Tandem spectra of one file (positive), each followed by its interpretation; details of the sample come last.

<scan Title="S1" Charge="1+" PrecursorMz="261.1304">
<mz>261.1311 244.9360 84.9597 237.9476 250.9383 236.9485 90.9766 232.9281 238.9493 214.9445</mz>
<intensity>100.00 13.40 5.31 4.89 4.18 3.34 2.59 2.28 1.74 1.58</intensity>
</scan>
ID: Ion formula C10H22NaO6+; adduct and structure open. This ion alone may not settle the call. Retention time: 0.1 min.

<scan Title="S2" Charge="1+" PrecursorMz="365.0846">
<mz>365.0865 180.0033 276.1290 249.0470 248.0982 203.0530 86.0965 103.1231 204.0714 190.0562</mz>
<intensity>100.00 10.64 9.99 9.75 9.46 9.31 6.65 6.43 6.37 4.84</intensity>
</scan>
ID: Small ions: 103.1231 C5H15N2+, 86.0965 C5H12N+. Often a marker: 86.0965 (leucine or isoleucine immonium); isomers are possible. No formula scored well. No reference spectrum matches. Retention time: 0.3 min.

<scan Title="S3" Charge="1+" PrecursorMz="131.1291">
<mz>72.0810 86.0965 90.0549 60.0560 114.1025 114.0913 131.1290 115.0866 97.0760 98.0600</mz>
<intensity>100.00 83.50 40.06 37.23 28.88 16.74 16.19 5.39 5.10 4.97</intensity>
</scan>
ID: Likely Agmatine, N=C(N)NCCCCN (C5H14N4, [M+H]+). Class: Organonitrogen compounds. Retention time: 0.3 min.
Chance of each structure for C5H14N4 [M+H]+: 86% Agmatine, N=C(N)NCCCCN | 14% none of these
Peaks: 72.0810 = C4H10N+ from *CCCCN | 114.1025 = C5H12N3+ (NH3 lost) | 131.1290 = precursor

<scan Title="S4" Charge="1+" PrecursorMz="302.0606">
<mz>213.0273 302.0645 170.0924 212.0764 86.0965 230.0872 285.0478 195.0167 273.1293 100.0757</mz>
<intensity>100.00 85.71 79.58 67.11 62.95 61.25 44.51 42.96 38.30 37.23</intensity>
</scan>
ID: Small ions: 100.0757 C5H10NO+, 86.0965 C5H12N+. Often a marker: 86.0965 (leucine or isoleucine immonium); isomers are possible. No formula scored well. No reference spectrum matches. Retention time: 0.3 min.

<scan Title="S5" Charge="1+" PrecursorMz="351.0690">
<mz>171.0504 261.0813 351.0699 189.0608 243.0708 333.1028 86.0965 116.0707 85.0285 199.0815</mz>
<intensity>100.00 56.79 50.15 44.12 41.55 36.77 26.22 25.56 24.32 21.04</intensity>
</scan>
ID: Small ions: 116.0707 C5H10NO2+, 86.0965 C5H12N+, 85.0285 C4H5O2+. Often a marker: 86.0965 (leucine or isoleucine immonium); isomers are possible. No formula scored well. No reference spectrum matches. Retention time: 0.3 min.

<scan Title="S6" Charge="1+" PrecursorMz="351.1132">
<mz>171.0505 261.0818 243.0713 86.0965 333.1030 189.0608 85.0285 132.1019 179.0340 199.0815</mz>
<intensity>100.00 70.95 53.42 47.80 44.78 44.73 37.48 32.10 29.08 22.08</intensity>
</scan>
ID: Neutral losses: H2O to 333.1030, C6H10O5 to 189.0608, C6H12O6 to 171.0505. Small ions: 132.1019 C6H14NO2+, 86.0965 C5H12N+, 85.0285 C4H5O2+. Often a marker: 86.0965 (leucine or isoleucine immonium); isomers are possible. No formula scored well. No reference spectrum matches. Retention time: 0.4 min.

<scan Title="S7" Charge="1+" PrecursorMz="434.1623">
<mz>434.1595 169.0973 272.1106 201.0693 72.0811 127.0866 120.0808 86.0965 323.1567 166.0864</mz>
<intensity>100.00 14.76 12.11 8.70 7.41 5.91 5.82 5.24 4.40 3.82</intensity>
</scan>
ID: Neutral losses: C6H10O5 to 272.1106. Small ions: 169.0973 C8H13N2O2+, 127.0866 C6H11N2O+, 120.0808 C8H10N+, 86.0965 C5H12N+, 72.0811 C4H10N+. Often a marker: 120.0808 (phenylalanine immonium), 86.0965 (leucine or isoleucine immonium); isomers are possible. No formula scored well. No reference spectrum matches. Retention time: 0.4 min.

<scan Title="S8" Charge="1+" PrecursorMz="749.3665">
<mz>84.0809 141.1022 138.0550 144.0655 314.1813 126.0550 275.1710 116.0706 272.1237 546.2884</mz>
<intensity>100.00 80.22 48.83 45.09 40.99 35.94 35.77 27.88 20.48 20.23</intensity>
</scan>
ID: Neutral losses: C8H13NO5 to 546.2884. Small ions: 144.0655 C6H10NO3+, 141.1022 C7H13N2O+, 138.0550 C7H8NO2+, 126.0550 C6H8NO2+, 116.0706 C5H10NO2+, 84.0809 C5H10N+. Often a marker: 84.0809 (lysine or pipecolate immonium); isomers are possible. No formula scored well. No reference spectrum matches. Retention time: 0.4 min.

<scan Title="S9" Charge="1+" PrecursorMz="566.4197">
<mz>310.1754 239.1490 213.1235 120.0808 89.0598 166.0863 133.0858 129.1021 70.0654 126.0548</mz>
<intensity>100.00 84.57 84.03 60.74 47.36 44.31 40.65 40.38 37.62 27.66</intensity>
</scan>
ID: Small ions: 120.0808 C8H10N+, 89.0598 C4H9O2+, 70.0654 C4H8N+. Often a marker: 120.0808 (phenylalanine immonium), 89.0598 (polyethylene glycol unit), 70.0654 (proline immonium); isomers are possible. No formula scored well. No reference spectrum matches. Retention time: 0.5 min.

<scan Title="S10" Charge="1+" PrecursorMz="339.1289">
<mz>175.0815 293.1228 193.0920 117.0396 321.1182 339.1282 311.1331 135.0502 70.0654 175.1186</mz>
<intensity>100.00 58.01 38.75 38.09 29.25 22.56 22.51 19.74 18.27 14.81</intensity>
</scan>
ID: Tentative composition C14H19N4O6+. Retention time: 0.6 min.
Peaks: 70.0654 = C4H8N+ | 175.0815 = C5H11N4O3+ | 175.1186 = C6H15N4O2+ | 193.0920 = C5H13N4O4+ | 293.1228 = C13H17N4O4+ (CH2O2 lost) | 311.1331 = C13H19N4O5+ (CO lost) | 321.1182 = C14H17N4O5+ (H2O lost) | 339.1282 = precursor

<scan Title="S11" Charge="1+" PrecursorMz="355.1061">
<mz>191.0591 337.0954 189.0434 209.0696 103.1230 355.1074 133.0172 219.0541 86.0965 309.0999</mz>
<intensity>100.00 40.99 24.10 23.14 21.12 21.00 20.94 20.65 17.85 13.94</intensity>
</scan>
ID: Tentative composition C17H15F4N2O2+. Retention time: 0.6 min.

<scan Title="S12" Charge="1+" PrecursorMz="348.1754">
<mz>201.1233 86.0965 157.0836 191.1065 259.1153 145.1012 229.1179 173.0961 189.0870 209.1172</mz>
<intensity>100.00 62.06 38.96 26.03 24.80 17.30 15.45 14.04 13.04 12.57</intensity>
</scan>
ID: Tentative composition C14H26N3O7+. Retention time: 0.6 min.
Chance of each structure for C14H25N3O7 [M+H]+: 15% Asp-Leu-Thr, CC(C)CC(NC(=O)C(N)CC(=O)O)C(=O)NC(C(=O)O)C(C)O | 8% Leu-Asp-Thr, CC(C)CC(N)C(=O)NC(CC(=O)O)C(=O)NC(C(=O)O)C(C)O | 6% Asp-Ile-Thr, CCC(C)C(NC(=O)C(N)CC(=O)O)C(=O)NC(C(=O)O)C(C)O | 4% Ile-Asp-Thr, CCC(C)C(N)C(=O)NC(CC(=O)O)C(=O)NC(C(=O)O)C(C)O | 67% none of these
Peaks: 86.0965 = C5H12N+ | 145.1012 = C11H13+ | 173.0961 = C12H13O+ | 189.0870 = C7H13N2O4+ | 191.1065 = C12H15O2+ | 201.1233 = C9H17N2O3+ | 209.1172 = C12H17O3+ | 229.1179 = C10H17N2O4+ | 259.1153 = C10H17N3O5+•

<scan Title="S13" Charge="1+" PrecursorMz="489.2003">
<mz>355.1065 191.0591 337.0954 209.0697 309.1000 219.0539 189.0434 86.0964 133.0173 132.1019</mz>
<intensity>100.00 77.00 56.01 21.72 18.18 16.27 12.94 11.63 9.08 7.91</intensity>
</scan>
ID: Small ions: 132.1019 C6H14NO2+, 86.0964 C5H12N+. No formula scored well. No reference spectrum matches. Retention time: 0.6 min.

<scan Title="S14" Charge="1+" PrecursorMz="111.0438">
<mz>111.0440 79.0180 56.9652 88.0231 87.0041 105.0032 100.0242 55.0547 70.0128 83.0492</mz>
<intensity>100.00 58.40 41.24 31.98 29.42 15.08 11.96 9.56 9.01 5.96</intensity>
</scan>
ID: Ion formula C6H7O2+; adduct and structure open. This ion alone may not settle the call. Retention time: 0.6 min.

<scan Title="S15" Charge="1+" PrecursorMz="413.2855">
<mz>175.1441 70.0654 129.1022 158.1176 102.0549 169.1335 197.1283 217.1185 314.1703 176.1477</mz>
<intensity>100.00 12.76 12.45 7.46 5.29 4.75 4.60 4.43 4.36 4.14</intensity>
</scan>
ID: Small ions: 158.1176 C8H16NO2+, 129.1022 C6H13N2O+, 102.0549 C4H8NO2+, 70.0654 C4H8N+. Formula candidates: C18H41N2O8+, score 0.21. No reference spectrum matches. Retention time: 0.6 min.

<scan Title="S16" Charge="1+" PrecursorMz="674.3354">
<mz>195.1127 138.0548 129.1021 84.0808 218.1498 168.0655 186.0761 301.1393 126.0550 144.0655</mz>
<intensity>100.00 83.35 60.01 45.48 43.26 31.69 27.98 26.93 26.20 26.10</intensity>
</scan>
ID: Likely formula C28H47N7O12 ([M+H]+, ion C28H48N7O12+). Class: Carboxylic acids and derivatives. Retention time: 0.7 min.
Chance of each structure: 15% CC(=O)NC1C2OCC(O2)C(O)C1OC(C)C(=O)NC(C)C(=O)NC(CCC(=O)NC(CCCCN)C(=O)NC(C)C(=O)O)C(N)=O as [M+H]+ (in silico) | 6% CC(=O)NC1C(O)OC(CO)C(O)C1OC(C)C(=O)NC(C)C(=O)NC(CCC(=O)NC(CCCCN)C(=O)NC(C)C(=O)O)C(N)=O as [M+H-H2O]+ | 79% none of these
Peaks: 84.0808 = C5H10N+ | 126.0550 = C6H8NO2+ | 129.1021 = C6H13N2O+ | 138.0548 = C7H8NO2+ | 144.0655 = C6H10NO3+ | 168.0655 = C8H10NO3+ | 186.0761 = C8H12NO4+ | 195.1127 = C10H15N2O2+ | 218.1498 = C9H20N3O3+

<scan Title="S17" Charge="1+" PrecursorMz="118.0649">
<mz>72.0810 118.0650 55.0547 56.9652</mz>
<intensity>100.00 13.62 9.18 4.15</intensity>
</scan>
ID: Ion formula C8H8N+; adduct and structure open. Possibly formed in the source. Much of the strong signal is not assigned to this ion. Retention time: 0.7 min.

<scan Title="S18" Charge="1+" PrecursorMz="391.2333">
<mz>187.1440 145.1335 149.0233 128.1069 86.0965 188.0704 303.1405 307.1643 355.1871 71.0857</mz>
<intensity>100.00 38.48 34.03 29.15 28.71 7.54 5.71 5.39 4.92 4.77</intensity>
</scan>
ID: Tentative composition C20H31N4O4+. Retention time: 0.7 min.
Peaks: 71.0857 = C5H11+ | 86.0965 = C5H12N+ | 128.1069 = C7H14NO+ | 145.1335 = C7H17N2O+ | 149.0233 = C8H5O3+ | 187.1440 = C9H19N2O2+ | 188.0704 = C11H10NO2+ | 307.1643 = C16H23N2O4+ (C4H8N2 lost)

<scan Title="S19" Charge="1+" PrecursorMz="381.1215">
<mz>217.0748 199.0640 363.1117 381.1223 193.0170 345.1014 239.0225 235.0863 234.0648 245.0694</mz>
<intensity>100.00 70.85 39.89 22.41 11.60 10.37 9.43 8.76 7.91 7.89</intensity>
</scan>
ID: Neutral losses: H2O to 363.1117, 2 H2O to 345.1014. Formula candidates: C16H21N4O5S+, score 0.15. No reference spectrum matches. Retention time: 0.8 min.

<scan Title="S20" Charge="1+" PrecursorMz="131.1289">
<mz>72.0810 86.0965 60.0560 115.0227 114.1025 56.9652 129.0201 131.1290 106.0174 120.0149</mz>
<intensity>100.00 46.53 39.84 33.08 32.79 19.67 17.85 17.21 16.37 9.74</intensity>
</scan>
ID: Likely Agmatine, N=C(N)NCCCCN (C5H14N4, [M+H]+). Class: Organonitrogen compounds. Retention time: 0.8 min.
Chance of each structure for C5H14N4 [M+H]+: 71% Agmatine, N=C(N)NCCCCN | 3% 2-(3-aminobutyl)guanidine, CC(N)CCN=C(N)N | 26% none of these
Peaks: 72.0810 = C4H10N+ from *CCCCN | 114.1025 = C5H12N3+ (NH3 lost) | 131.1290 = precursor

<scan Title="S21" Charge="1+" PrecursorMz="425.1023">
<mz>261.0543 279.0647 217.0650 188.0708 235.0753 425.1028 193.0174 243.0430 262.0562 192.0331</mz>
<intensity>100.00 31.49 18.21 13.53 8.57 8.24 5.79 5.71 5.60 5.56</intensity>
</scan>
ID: No formula scored well. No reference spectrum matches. Retention time: 0.8 min.

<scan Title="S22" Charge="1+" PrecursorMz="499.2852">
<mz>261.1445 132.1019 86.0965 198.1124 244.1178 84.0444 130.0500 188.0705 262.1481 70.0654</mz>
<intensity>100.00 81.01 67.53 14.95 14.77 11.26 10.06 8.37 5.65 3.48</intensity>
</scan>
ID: Small ions: 132.1019 C6H14NO2+, 130.0500 C5H8NO3+, 86.0965 C5H12N+, 84.0444 C4H6NO+. Often a marker: 86.0965 (leucine or isoleucine immonium); isomers are possible. No formula scored well. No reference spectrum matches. Retention time: 0.9 min.

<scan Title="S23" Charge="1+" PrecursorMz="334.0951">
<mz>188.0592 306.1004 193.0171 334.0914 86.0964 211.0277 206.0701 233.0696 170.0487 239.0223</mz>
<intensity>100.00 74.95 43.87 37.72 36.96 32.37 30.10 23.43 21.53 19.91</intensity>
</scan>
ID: Neutral losses: CO to 306.1004. Small ions: 86.0964 C5H12N+. Often a marker: 86.0964 (leucine or isoleucine immonium); isomers are possible. No formula scored well. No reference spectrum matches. Retention time: 0.9 min.

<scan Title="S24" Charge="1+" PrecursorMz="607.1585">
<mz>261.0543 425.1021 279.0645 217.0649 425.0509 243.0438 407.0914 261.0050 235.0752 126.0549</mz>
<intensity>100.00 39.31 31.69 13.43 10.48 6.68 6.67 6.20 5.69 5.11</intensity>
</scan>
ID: Small ions: 126.0549 C6H8NO2+. Formula candidates: C27H31N2O12S+, score 0.23. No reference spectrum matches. Retention time: 0.9 min.

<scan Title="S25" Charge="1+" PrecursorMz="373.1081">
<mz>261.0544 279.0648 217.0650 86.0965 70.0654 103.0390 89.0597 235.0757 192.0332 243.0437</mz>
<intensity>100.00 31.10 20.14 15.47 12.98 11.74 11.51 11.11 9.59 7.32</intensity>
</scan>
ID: Small ions: 103.0390 C4H7O3+, 89.0597 C4H9O2+, 86.0965 C5H12N+, 70.0654 C4H8N+. Often a marker: 86.0965 (leucine or isoleucine immonium); isomers are possible. No formula scored well. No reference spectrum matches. Retention time: 1.0 min.

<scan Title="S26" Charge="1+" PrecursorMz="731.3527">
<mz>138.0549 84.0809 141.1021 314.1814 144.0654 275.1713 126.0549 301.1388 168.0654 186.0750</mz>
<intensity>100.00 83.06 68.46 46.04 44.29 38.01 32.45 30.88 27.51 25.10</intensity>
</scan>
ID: Small ions: 144.0654 C6H10NO3+, 138.0549 C7H8NO2+, 126.0549 C6H8NO2+, 84.0809 C5H10N+. Often a marker: 84.0809 (lysine or pipecolate immonium); isomers are possible. No formula scored well. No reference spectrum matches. Retention time: 1.0 min.

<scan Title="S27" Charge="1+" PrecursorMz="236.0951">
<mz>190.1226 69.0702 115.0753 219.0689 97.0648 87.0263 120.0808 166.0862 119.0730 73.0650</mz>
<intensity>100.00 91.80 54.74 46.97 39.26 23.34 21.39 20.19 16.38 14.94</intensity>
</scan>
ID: Likely formula C9H17NO4S ([M+H]+, ion C9H18NO4S+). Class: Carboxylic acids and derivatives. Retention time: 1.0 min.
Chance of each structure for C9H17NO4S [M+H]+: 41% 6-(2-amino-2-carboxyethyl)sulfanylhexanoic acid, NC(CSCCCCCC(=O)O)C(=O)O | 3% CCCC(CC(=O)O)SCC(N)C(=O)O (in silico) | 56% none of these
Peaks: 69.0702 = C5H9+ | 73.0650 = C4H9O+ | 87.0263 = C4H7S+ | 97.0648 = C6H9O+ | 115.0753 = C6H11O2+ | 119.0730 = C8H9N+• | 120.0808 = C8H10N+ | 166.0862 = C9H12NO2+ (H6O2S lost) | 219.0689 = C9H15O4S+ (NH3 lost)

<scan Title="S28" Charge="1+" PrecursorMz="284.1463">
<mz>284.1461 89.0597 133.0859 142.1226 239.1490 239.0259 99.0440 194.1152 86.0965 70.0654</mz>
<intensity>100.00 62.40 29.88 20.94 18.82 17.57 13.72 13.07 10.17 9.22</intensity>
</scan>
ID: Small ions: 142.1226 C8H16NO+, 99.0440 C5H7O2+, 89.0597 C4H9O2+, 86.0965 C5H12N+, 70.0654 C4H8N+. Often a marker: 89.0597 (polyethylene glycol unit), 86.0965 (leucine or isoleucine immonium); isomers are possible. No formula scored well. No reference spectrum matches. Retention time: 1.1 min.

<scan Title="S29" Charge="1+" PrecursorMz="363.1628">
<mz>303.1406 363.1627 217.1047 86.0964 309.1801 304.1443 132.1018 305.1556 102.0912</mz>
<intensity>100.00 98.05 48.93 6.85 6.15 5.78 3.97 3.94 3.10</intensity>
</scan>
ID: Likely formula C14H28O9 ([M+Na]+, ion C14H28NaO9+). Retention time: 1.1 min.
Chance of each structure for C14H28O9 [M+Na]+: 14% CC1OC(OCCOCCOCCOCCO)C(O)C(O)C1O (in silico) | 86% none of these
Peaks: 217.1047 = C8H18NaO5+ | 303.1406 = C12H24NaO7+ (C2H4O2 lost) | 363.1627 = precursor

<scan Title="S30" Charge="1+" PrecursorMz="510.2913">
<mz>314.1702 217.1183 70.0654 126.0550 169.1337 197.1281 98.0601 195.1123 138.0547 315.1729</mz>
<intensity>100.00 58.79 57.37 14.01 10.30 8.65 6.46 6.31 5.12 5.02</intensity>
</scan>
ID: Likely formula C24H39N5O7 ([M+H]+, ion C24H40N5O7+). Class: Polypeptides. A better scan would help confirm this. Retention time: 1.1 min.
Peaks: 70.0654 = C4H8N+ | 98.0601 = C5H8NO+ | 126.0550 = C6H8NO2+ | 138.0547 = C7H8NO2+ | 169.1337 = C9H17N2O+ | 195.1123 = C10H15N2O2+ | 197.1281 = C10H17N2O2+ | 217.1183 = C9H17N2O4+ | 314.1702 = C14H24N3O5+

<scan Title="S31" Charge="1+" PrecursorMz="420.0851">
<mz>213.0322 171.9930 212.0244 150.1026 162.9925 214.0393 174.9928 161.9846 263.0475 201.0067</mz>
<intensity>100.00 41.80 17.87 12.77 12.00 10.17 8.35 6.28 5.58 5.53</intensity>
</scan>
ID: Formula candidates: C18H18N3O7S+, score 0.61. Top candidate: [M+H]+ of C18H17N3O7S. Under C18H18N3O7S+: main product ions: 263.0475 C12H11N2O3S+, 201.0067 C4H9O7S+, 161.9846 C4H4NO4S+, 150.1026 C8H12N3+. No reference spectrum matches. Retention time: 1.1 min.

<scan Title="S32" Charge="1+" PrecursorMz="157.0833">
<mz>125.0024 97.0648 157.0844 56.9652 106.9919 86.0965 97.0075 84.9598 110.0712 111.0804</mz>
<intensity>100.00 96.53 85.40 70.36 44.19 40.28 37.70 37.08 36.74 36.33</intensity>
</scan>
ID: Small ions: 110.0712 C5H8N3+. Often a marker: 110.0712 (histidine immonium); isomers are possible. No formula scored well. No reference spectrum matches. Retention time: 1.2 min.

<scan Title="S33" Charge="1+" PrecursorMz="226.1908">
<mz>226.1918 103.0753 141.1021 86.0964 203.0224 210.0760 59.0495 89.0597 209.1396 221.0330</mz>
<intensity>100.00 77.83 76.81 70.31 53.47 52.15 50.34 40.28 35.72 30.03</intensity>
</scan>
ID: Small ions: 86.0964 C5H12N+, 59.0495 C3H7O+. Often a marker: 86.0964 (leucine or isoleucine immonium); isomers are possible. No formula scored well. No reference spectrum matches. Retention time: 1.2 min.

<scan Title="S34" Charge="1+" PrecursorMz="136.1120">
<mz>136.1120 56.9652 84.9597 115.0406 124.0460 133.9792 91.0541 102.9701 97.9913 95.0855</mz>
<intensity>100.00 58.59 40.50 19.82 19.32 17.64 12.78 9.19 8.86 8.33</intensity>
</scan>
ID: Tentative composition C9H14N+. Much of the strong signal is not assigned to this ion. Retention time: 1.3 min.

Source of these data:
Sample origin: Homo sapiens
Instrument: Q Exactive
Study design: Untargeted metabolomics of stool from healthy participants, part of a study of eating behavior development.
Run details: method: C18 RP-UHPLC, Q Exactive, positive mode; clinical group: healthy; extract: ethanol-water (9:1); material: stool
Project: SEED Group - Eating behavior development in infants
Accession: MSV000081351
